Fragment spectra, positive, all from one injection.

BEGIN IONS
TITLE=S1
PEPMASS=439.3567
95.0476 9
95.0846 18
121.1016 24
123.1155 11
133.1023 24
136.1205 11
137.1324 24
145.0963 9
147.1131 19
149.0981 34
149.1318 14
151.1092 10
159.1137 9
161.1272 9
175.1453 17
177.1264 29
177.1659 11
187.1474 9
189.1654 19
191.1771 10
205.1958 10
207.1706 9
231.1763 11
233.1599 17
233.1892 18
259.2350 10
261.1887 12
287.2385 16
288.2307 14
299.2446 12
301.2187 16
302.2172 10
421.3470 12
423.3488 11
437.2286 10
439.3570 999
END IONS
Ion formula C30H47O2+; adduct and structure open. Eluted at 491 s.

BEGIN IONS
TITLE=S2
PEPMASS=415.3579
109.0994 154
111.0795 49 C7H11O+
119.0795 44
121.0763 71
127.1102 58
131.0730 47
142.9485 51
147.0792 47
147.1161 56 C11H15+
151.0784 58
157.1016 51 C12H13+
159.1093 52
193.1990 76
221.1553 56
239.1765 83
247.2103 47
253.2500 46
257.2341 46
275.2283 127
276.2475 47
289.2485 78
291.2807 54
302.2540 51
303.2740 54
371.2411 69
379.3301 119
380.3433 75
395.3434 69
397.3449 999 C28H45O+ (loss of H2O)
398.3502 318
398.3893 47
399.3448 71
408.7689 47
413.2902 78
413.3562 134
415.3584 208
END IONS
Ion formula probably C28H47O2+. Eluted at 483 s.
Candidates for C28H46O2 [M+H]+, with the chance of each: C=C(CCC(C)C1CCC2C3=C(CCC21C)C1(C)CCC(O)CC1C(O)C3)C(C)C: 14%; zymosterol intermediate 1a, CC(C)=CCCC(C)C1CCC2C3=C(CCC21C)C1(C)CCC(O)C(CO)C1CC3: 10%; other: 76%

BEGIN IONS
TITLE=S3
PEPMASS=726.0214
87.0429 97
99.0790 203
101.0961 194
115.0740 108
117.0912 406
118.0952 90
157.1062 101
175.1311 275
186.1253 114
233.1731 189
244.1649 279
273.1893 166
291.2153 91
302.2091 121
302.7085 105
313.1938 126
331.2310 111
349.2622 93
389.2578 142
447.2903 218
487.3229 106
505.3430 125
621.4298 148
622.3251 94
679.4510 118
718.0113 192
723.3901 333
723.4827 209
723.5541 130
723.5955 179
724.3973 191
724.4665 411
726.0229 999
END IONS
Low-mass fragments fit 117.0912 C6H13O2+, 101.0961 C6H13O+. Eluted at 492 s.

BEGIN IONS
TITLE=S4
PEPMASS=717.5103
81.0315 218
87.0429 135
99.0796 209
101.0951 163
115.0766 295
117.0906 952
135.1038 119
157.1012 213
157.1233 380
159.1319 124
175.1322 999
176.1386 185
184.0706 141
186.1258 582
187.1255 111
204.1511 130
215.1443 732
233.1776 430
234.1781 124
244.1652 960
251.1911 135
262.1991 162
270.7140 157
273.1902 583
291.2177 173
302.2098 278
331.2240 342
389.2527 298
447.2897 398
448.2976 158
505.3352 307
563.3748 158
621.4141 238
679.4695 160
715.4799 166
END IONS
Low-mass fragments fit 157.1012 C12H13+, 117.0906 C6H13O2+. Eluted at 492 s.

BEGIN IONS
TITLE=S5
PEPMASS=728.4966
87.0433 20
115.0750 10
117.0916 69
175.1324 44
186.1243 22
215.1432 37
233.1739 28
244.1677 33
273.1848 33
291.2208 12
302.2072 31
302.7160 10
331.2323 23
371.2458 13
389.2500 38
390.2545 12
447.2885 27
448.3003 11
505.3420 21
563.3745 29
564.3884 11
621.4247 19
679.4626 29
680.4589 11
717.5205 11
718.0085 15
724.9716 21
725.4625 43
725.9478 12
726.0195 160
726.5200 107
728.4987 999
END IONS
Low-mass fragments fit 115.0750 C6H11O2+, 87.0433 C4H7O2+. Eluted at 492 s.

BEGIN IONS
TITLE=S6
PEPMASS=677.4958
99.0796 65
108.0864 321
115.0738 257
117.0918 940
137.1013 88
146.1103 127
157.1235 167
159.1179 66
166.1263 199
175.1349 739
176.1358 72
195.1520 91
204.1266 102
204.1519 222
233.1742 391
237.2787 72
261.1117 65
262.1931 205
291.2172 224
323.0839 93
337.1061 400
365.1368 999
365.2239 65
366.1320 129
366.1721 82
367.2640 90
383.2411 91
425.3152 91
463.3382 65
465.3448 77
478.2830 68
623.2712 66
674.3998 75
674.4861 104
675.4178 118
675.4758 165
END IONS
Ion formula probably C40H69O8+. This scan alone may not settle the call. Eluted at 482 s.

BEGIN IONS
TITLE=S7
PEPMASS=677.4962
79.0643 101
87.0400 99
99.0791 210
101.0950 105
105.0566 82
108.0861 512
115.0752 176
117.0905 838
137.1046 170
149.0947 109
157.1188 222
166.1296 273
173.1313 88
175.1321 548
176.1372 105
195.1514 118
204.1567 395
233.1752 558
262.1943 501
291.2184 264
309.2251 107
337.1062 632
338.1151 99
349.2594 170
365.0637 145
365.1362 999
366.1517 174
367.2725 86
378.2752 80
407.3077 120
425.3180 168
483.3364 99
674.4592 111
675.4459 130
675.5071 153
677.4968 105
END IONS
Ion formula probably C40H69O8+. This scan alone may not settle the call. Eluted at 483 s.

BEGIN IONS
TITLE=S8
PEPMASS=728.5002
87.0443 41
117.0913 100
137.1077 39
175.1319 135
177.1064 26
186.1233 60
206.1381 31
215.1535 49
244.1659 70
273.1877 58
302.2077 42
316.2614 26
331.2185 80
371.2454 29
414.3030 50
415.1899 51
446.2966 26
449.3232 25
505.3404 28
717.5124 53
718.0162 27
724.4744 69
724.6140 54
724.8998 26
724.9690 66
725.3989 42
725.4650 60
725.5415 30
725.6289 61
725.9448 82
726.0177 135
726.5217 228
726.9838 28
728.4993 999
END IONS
Low-mass fragments fit 137.1077 C8H13N2+, 117.0913 C6H13O2+, 87.0443 C4H7O2+. Eluted at 489 s.

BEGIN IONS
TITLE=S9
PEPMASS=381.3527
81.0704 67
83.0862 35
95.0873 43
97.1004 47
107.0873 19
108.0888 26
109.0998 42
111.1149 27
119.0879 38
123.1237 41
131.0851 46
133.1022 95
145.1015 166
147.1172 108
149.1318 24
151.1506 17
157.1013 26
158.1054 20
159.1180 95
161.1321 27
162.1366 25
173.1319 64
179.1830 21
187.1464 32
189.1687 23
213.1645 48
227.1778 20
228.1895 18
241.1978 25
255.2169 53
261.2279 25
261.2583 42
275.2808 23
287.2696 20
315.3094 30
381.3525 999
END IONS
Ion formula probably C28H45+. Eluted at 487 s.

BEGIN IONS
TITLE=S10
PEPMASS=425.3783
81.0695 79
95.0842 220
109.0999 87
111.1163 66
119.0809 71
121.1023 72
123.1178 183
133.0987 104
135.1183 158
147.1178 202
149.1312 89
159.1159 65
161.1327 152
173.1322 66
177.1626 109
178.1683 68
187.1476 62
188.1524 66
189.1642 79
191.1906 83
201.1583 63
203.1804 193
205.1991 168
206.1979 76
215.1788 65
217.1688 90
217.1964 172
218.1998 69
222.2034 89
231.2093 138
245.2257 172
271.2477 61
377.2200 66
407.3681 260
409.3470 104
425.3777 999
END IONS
Ion formula C30H49O+; adduct and structure open. Eluted at 487 s.

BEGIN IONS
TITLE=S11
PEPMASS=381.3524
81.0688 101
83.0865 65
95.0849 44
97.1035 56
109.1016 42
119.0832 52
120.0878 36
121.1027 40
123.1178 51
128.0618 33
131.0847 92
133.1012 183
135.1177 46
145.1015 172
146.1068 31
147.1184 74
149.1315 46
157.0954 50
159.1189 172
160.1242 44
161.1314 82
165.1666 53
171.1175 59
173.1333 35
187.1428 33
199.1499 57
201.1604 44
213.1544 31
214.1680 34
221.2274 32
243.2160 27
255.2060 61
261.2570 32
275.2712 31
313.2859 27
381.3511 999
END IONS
Ion formula probably C28H45+. This scan alone may not settle the call. Eluted at 484 s.

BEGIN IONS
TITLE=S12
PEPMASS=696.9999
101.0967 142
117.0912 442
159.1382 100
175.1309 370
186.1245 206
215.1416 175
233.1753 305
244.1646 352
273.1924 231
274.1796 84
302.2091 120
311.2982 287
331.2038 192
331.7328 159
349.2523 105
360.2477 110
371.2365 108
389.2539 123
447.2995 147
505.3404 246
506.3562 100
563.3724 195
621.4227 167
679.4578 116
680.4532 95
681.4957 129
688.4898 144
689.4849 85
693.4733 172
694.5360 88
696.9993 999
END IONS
Low-mass fragments fit 159.1382 C9H19O2+, 117.0912 C6H13O2+. Eluted at 482 s.

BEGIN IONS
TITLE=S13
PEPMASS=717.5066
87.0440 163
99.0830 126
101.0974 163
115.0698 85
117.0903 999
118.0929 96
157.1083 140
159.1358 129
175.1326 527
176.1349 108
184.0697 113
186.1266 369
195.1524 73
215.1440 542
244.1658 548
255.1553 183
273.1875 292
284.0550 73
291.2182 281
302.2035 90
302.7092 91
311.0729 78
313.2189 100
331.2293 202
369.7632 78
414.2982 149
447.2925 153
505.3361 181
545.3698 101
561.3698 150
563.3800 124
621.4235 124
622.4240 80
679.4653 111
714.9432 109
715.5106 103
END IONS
Low-mass fragments fit 157.1083 C6H13N4O+, 87.0440 C4H7O2+. Eluted at 491 s.

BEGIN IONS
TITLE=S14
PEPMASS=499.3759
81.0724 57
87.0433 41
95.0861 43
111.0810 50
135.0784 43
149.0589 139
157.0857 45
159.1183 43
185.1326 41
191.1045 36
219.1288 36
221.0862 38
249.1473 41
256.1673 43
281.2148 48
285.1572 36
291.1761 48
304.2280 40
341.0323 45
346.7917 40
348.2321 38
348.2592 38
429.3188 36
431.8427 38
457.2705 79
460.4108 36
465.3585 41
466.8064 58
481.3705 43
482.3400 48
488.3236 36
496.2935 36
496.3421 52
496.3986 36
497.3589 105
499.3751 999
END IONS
Ion formula probably C30H52NaO4+. This scan alone may not settle the call. Eluted at 485 s.

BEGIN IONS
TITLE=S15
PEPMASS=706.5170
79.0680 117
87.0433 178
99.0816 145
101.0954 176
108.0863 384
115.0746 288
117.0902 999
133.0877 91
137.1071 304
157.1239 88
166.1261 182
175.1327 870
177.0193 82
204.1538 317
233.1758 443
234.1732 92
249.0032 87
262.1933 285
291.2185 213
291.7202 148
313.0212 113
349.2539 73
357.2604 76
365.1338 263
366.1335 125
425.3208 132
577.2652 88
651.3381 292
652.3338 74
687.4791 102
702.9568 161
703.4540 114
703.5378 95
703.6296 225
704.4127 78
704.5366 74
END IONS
Low-mass fragments fit 137.1071 C8H13N2+, 87.0433 C4H7O2+. Eluted at 493 s.

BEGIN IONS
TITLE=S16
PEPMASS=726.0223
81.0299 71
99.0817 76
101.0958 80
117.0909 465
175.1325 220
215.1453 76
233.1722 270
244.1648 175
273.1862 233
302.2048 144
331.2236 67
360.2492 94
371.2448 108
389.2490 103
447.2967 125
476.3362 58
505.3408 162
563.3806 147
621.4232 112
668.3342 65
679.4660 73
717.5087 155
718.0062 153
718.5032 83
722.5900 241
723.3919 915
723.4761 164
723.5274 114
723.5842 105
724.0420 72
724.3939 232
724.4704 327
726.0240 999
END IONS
Low-mass fragments fit 117.0909 C6H13O2+, 101.0958 C6H13O+. Eluted at 494 s.

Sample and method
Sample origin: Homo sapiens
Mass spectrometer: maXis
Material: feces
Title: Danone fermentation study
